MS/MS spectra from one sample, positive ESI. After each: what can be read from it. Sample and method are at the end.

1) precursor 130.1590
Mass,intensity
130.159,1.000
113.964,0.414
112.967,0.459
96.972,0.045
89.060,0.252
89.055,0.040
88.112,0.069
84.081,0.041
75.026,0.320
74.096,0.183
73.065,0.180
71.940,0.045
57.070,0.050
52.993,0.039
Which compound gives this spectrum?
Ion formula C8H20N+; adduct and structure open. Observed at 14.1 min.

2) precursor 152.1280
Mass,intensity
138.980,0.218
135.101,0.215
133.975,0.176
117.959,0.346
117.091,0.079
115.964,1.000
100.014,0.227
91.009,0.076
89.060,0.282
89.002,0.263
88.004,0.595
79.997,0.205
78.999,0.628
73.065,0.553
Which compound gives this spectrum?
Ion formula C6H18NO3+; adduct and structure open. Some main peaks are unassigned, so the spectrum may be mixed. Observed at 14.1 min.

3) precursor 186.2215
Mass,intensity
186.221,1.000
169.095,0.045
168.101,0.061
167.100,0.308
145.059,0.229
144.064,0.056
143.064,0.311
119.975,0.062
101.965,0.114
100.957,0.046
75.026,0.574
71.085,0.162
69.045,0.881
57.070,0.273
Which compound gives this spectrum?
Ion formula probably C12H28N+. This scan alone may not settle the call. Some main peaks are unassigned, so the spectrum may be mixed. Observed at 14.1 min.

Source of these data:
The study covers: Aspergillaceae sp., Meruliaceae sp.
Acquired on: Q Exactive Plus
Preparation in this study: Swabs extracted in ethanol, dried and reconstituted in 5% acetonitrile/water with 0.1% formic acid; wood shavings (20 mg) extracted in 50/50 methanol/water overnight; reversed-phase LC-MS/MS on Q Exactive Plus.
Run details: method: reverse phase LC-MS/MS, Q Exactive Plus; extract: ethanol swab extract; material: surface swab of wetted wood coupon (microbial growth)
Study: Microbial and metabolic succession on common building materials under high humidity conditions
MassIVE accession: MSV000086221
